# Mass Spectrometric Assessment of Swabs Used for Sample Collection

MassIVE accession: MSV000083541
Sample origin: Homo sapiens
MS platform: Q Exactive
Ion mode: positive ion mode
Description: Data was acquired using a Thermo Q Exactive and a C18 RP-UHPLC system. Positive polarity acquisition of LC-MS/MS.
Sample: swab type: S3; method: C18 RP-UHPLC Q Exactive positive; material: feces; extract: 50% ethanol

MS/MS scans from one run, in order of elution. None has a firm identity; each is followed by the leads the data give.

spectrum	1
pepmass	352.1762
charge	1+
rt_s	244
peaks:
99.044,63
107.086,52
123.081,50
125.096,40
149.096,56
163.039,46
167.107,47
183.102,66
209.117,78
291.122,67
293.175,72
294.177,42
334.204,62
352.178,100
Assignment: Tentative composition C18H26NO6+. Estimated probability 0.59.
Peaks:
- 352.178 = C18H26NO6+ (precursor)
- 293.175 = C17H25O4+
- 291.122 = C16H19O5+
- 209.117 = C12H17O3+
- 183.102 = C10H15O3+
- 167.107 = C10H15O2+
- 163.039 = C9H7O3+
- 149.096 = C10H13O+
- 125.096 = C8H13O+
- 123.081 = C8H11O+
- 107.086 = C8H11+
- 99.044 = C5H7O2+

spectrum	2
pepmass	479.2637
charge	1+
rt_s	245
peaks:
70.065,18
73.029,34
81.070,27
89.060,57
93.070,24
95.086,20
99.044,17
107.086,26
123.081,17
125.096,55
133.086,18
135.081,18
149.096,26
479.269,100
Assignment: By mass alone: 135.081 C9H11O+, 133.086 C6H13O3+, 125.096 C8H13O+, 123.081 C8H11O+, 107.086 C8H11+, 99.044 C5H7O2+, 95.086 C7H11+, 93.070 C7H9+, 89.060 C4H9O2+, 81.070 C6H9+, 73.029 C3H5O2+, 70.065 C4H8N+.

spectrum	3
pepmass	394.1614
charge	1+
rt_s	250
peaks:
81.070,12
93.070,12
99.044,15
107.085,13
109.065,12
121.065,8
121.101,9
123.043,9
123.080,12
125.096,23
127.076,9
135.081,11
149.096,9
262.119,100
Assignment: Neutral losses: C5H8O4 to 262.119. By mass alone: 149.096 C10H13O+, 135.081 C9H11O+, 127.076 C7H11O2+, 125.096 C8H13O+, 123.080 C8H11O+, 121.101 C9H13+, 121.065 C8H9O+, 109.065 C7H9O+, 107.085 C8H11+, 99.044 C5H7O2+, 93.070 C7H9+, 81.070 C6H9+. Tentative formulas, best first: C18H24N3O7+ (100% of fragment height).

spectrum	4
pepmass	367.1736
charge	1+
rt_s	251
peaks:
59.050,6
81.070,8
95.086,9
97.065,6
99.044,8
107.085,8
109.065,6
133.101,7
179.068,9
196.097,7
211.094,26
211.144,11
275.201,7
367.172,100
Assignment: By mass alone: 133.101 C10H13+, 109.065 C7H9O+, 107.085 C8H11+, 99.044 C5H7O2+, 97.065 C6H9O+, 95.086 C7H11+, 81.070 C6H9+, 59.050 C3H7O+.

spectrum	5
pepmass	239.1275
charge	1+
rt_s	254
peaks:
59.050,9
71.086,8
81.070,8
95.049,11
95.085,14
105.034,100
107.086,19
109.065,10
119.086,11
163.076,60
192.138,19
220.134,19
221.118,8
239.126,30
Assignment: Ion C13H19O4+, likely [M+H]+ of C13H18O4; structure open. Likely class: Benzene and substituted derivatives. A better scan would help confirm this. Estimated probability 0.87.
Peaks:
- 239.126 = C13H19O4+ (precursor)
- 221.118 = C13H17O3+
- 163.076 = C10H11O2+
- 119.086 = C9H11+
- 109.065 = C7H9O+
- 107.086 = C8H11+
- 105.034 = C7H5O+
- 95.085 = C7H11+
- 95.049 = C6H7O+
- 81.070 = C6H9+
- 71.086 = C5H11+
- 59.050 = C3H7O+

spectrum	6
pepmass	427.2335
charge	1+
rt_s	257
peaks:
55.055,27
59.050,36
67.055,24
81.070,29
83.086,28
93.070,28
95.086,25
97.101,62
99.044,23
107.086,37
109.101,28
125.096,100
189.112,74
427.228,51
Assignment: By mass alone: 125.096 C8H13O+, 109.101 C8H13+, 107.086 C8H11+, 99.044 C5H7O2+, 97.101 C7H13+, 95.086 C7H11+, 93.070 C7H9+, 83.086 C6H11+, 81.070 C6H9+, 67.055 C5H7+, 59.050 C3H7O+, 55.055 C4H7+. Tentative formulas, best first: C23H31N4O4+ (100% of fragment height).

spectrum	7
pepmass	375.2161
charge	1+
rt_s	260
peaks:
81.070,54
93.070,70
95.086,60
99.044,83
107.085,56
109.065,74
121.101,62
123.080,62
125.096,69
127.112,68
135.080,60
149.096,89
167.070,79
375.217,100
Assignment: Tentative composition C20H32NaO5+. Estimated probability 0.72.
Peaks:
- 375.217 = C20H32NaO5+ (precursor)
- 167.070 = C9H11O3+
- 149.096 = C10H13O+
- 135.080 = C9H11O+
- 127.112 = C8H15O+
- 125.096 = C8H13O+
- 123.080 = C8H11O+
- 121.101 = C9H13+
- 109.065 = C7H9O+
- 107.085 = C8H11+
- 99.044 = C5H7O2+
- 95.086 = C7H11+
- 93.070 = C7H9+
- 81.070 = C6H9+

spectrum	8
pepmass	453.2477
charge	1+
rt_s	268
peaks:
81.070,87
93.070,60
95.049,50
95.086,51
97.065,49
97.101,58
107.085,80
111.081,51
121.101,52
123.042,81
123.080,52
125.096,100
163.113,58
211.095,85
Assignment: By mass alone: 163.113 C11H15O+, 125.096 C8H13O+, 121.101 C9H13+, 111.081 C7H11O+, 107.085 C8H11+, 97.101 C7H13+, 97.065 C6H9O+, 95.086 C7H11+, 95.049 C6H7O+, 93.070 C7H9+, 81.070 C6H9+.
